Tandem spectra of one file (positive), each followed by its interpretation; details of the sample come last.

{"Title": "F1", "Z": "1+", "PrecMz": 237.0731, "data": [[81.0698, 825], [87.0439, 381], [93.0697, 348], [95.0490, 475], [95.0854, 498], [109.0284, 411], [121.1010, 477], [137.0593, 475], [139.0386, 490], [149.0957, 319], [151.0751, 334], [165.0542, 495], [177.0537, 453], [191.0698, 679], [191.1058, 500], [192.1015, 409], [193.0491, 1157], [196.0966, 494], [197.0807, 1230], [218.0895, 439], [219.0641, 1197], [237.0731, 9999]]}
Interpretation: Ion formula probably C10H14NaO5+. This scan alone may not settle the call. Confidence 0.71. RT = 1.9 min.
Fragment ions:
  81.0698 = C6H9+
  87.0439 = C4H7O2+
  93.0697 = C7H9+
  95.0490 = C6H7O+
  95.0854 = C7H11+
  109.0284 = C6H5O2+
  137.0593 = C8H9O2+
  139.0386 = C7H7O3+
  151.0751 = C9H11O2+
  165.0542 = C9H9O3+
  177.0537 = C10H9O3+
  197.0807 = C10H13O4+
  237.0731 = C10H14NaO5+ (precursor)

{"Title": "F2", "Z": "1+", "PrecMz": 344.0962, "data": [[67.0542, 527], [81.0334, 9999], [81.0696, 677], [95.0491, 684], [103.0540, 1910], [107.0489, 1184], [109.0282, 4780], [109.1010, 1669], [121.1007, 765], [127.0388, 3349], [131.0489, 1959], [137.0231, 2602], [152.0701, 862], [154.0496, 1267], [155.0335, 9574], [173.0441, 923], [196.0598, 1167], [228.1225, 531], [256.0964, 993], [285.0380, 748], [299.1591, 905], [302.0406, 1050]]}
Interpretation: Likely formula C14H14O9 ([M+NH4]+, ion C14H18NO9+). This scan alone may not settle the call. Confidence 0.76. RT = 2.0 min.
Fragment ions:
  67.0542 = C5H7+
  81.0334 = C5H5O+
  81.0696 = C6H9+
  95.0491 = C6H7O+
  103.0540 = C8H7+
  107.0489 = C7H7O+
  109.0282 = C6H5O2+
  109.1010 = C8H13+
  127.0388 = C6H7O3+
  131.0489 = C9H7O+
  137.0231 = C7H5O3+
  152.0701 = C8H10NO2+
  154.0496 = C7H8NO3+
  155.0335 = C7H7O4+
  173.0441 = C7H9O5+
  196.0598 = C9H10NO4+
  228.1225 = C11H18NO4+

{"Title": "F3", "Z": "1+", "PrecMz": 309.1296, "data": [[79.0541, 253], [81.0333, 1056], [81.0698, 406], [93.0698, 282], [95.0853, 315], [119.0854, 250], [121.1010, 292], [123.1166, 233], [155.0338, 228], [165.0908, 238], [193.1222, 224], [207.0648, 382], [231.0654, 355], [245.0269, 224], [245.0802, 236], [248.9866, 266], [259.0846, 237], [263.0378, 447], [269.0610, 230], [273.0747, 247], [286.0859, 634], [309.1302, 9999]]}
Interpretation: Likely formula C14H22O6 ([M+Na]+, ion C14H22NaO6+). This scan alone may not settle the call. Confidence 0.80. RT = 2.0 min.
Fragment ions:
  79.0541 = C6H7+
  81.0333 = C5H5O+
  81.0698 = C6H9+
  93.0698 = C7H9+
  95.0853 = C7H11+
  119.0854 = C9H11+
  123.1166 = C9H15+
  155.0338 = C7H7O4+
  165.0908 = C10H13O2+
  193.1222 = C12H17O2+
  207.0648 = C11H11O4+
  309.1302 = C14H22NaO6+ (precursor)

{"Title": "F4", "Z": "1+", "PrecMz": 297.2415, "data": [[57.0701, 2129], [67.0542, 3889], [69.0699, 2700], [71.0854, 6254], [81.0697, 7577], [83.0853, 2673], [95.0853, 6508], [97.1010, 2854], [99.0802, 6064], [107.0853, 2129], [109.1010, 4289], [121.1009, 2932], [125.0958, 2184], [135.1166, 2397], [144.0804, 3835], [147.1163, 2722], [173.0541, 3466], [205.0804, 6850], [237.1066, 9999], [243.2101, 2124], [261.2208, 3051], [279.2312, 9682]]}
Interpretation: Ion formula C18H33O3+; adduct and structure open. Confidence 1.00. RT = 2.0 min.
Fragment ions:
  57.0701 = C4H9+
  67.0542 = C5H7+
  69.0699 = C5H9+
  71.0854 = C5H11+
  81.0697 = C6H9+
  83.0853 = C6H11+
  95.0853 = C7H11+
  97.1010 = C7H13+
  99.0802 = C6H11O+
  107.0853 = C8H11+
  109.1010 = C8H13+
  125.0958 = C8H13O+
  135.1166 = C10H15+
  147.1163 = C11H15+
  243.2101 = C18H27+
  261.2208 = C18H29O+
  279.2312 = C18H31O2+

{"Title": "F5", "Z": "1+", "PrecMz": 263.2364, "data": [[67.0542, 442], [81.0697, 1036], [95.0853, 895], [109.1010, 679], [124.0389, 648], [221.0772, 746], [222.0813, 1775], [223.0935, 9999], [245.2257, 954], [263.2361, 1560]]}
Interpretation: Ion formula C18H31O+; adduct and structure open. Much of the strong signal is not assigned to this ion. RT = 2.1 min

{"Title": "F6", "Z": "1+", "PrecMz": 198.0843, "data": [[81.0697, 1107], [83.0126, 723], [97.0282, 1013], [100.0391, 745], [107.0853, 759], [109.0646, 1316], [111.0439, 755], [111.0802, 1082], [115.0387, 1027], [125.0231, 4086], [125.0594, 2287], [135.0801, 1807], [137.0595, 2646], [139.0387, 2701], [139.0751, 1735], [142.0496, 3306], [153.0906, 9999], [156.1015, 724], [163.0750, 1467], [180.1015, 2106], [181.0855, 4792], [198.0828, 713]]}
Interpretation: Ion formula C10H13O4+; adduct and structure open. The selected precursor is its M+1 isotope peak. Confidence 0.93. RT = 2.2 min

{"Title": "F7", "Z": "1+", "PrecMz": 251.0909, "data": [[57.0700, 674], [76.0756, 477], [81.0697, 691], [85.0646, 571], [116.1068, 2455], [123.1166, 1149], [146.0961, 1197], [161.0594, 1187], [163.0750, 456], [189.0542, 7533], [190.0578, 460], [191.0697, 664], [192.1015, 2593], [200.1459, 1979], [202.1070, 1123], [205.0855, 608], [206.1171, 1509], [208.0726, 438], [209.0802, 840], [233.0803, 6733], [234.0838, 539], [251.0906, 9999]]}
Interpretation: Tentatively Citrinin, CC1=C2C(=COC(C)C2C)C(=O)C(C(=O)O)=C1O or a related isomer (C13H14O5, [M+H]+). Confidence 0.63. RT = 2.2 min.
Ranked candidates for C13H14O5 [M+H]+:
  Citrinin, CC1=C2C(=COC(C)C2C)C(=O)C(C(=O)O)=C1O (0.31)
  other (0.69)
Fragment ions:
  57.0700 = C4H9+
  81.0697 = C6H9+
  85.0646 = C5H9O+
  161.0594 = C10H9O2+
  163.0750 = C10H11O2+
  189.0542 = C11H9O3+
  191.0697 = C11H11O3+
  205.0855 = C12H13O3+
  209.0802 = C11H13O4+
  233.0803 = C13H13O4+
  251.0906 = C13H15O5+ (precursor)

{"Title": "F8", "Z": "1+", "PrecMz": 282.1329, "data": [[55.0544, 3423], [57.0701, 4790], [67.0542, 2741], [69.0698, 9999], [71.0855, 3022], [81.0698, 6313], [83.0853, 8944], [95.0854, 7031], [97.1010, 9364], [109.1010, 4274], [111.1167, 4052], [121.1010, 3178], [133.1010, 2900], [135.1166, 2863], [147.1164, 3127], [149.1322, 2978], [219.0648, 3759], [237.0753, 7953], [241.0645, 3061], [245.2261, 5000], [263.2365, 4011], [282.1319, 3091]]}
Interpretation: Ion formula probably C14H20NO5+. Confidence 0.81. RT = 2.2 min.
Fragment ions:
  55.0544 = C4H7+
  57.0701 = C4H9+
  67.0542 = C5H7+
  69.0698 = C5H9+
  71.0855 = C5H11+
  81.0698 = C6H9+
  83.0853 = C6H11+
  95.0854 = C7H11+
  97.1010 = C7H13+
  109.1010 = C8H13+
  111.1167 = C8H15+
  133.1010 = C10H13+
  135.1166 = C10H15+
  147.1164 = C11H15+
  149.1322 = C11H17+
  219.0648 = C12H11O4+
  237.0753 = C12H13O5+
  282.1319 = C14H20NO5+ (precursor)

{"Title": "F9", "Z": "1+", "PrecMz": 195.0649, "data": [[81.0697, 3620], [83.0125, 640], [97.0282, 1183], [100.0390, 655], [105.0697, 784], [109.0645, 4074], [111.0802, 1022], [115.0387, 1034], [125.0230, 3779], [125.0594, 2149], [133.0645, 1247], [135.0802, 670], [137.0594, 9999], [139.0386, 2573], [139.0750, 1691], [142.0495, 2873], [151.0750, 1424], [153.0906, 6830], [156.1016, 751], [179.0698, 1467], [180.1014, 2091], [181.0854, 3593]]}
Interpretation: Likely formula C10H10O4 ([M+H]+, ion C10H11O4+). Confidence 0.79. RT = 2.2 min.
Fragment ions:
  81.0697 = C6H9+
  83.0125 = C4H3O2+
  97.0282 = C5H5O2+
  105.0697 = C8H9+
  109.0645 = C7H9O+
  111.0802 = C7H11O+
  115.0387 = C5H7O3+
  125.0230 = C6H5O3+
  125.0594 = C7H9O2+
  133.0645 = C9H9O+
  137.0594 = C8H9O2+
  139.0386 = C7H7O3+
  139.0750 = C8H11O2+
  151.0750 = C9H11O2+

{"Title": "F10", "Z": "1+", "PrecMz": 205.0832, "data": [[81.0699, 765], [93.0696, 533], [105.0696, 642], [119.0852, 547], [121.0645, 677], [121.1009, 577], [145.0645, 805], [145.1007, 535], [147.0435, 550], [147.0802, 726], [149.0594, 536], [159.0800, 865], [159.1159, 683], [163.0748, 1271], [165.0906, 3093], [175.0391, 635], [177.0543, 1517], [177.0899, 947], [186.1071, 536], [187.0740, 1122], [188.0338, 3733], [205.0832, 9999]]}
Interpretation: Ion formula probably C10H14NaO3+. This scan alone may not settle the call. RT = 2.2 min

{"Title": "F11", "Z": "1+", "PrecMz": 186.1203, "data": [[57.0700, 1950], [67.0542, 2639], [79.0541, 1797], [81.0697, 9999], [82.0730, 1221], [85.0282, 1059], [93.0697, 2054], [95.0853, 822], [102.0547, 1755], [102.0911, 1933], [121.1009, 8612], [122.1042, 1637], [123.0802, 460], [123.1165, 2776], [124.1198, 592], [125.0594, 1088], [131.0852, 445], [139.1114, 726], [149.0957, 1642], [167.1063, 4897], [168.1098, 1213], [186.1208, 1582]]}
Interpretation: Likely formula C10H16O3 ([M+H]+, ion C10H17O3+). The selected precursor is its M+1 isotope peak. Confidence 0.88. RT = 2.3 min

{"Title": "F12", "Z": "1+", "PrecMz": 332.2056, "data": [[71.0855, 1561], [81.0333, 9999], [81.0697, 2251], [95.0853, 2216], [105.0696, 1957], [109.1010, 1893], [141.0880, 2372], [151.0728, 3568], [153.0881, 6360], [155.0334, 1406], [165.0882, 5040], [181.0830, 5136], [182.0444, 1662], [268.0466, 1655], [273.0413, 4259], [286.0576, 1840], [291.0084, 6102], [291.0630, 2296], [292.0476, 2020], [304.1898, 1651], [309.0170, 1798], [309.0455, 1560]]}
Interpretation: Ion formula probably C16H30NO6+. This scan alone may not settle the call. RT = 2.3 min

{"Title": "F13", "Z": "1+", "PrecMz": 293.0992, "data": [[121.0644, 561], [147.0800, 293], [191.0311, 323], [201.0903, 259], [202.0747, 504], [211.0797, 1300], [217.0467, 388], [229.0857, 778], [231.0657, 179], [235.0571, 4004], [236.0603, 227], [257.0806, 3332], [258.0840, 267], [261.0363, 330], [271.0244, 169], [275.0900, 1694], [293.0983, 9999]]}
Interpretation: Ion formula C13H18NaO6+; adduct and structure open. This ion alone may not settle the call. RT = 2.4 min

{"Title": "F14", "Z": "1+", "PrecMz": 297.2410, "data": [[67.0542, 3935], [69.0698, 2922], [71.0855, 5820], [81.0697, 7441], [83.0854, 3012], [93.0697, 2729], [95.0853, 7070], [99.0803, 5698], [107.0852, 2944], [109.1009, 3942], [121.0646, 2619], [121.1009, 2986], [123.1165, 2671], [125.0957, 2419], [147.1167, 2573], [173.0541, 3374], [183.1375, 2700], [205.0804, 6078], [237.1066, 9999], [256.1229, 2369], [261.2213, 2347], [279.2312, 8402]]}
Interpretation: Ion formula probably C18H33O3+. Confidence 0.86. RT = 2.4 min.
Fragment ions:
  67.0542 = C5H7+
  69.0698 = C5H9+
  71.0855 = C5H11+
  81.0697 = C6H9+
  83.0854 = C6H11+
  93.0697 = C7H9+
  95.0853 = C7H11+
  99.0803 = C6H11O+
  107.0852 = C8H11+
  109.1009 = C8H13+
  121.0646 = C8H9O+
  123.1165 = C9H15+
  125.0957 = C8H13O+
  147.1167 = C11H15+
  183.1375 = C11H19O2+
  261.2213 = C18H29O+
  279.2312 = C18H31O2+

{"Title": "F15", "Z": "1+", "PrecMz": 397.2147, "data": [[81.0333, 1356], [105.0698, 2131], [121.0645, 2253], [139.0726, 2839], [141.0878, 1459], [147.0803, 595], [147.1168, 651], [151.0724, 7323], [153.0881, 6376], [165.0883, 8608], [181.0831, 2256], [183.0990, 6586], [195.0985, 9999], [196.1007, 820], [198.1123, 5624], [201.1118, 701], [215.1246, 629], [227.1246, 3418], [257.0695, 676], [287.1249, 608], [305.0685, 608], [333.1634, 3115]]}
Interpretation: Fragments with one fitting formula: 147.1168 C11H15+, 121.0645 C8H9O+, 105.0698 C8H9+, 81.0333 C5H5O+. RT = 2.4 min

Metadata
Species: Alternaria
Instrument: Q Exactive
Material: fungal culture extract
Extract: ethyl acetate
Method: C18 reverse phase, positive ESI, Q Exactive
Time: 3 weeks
Dataset: Chemical and Genetic Fungal Diversity
Accession: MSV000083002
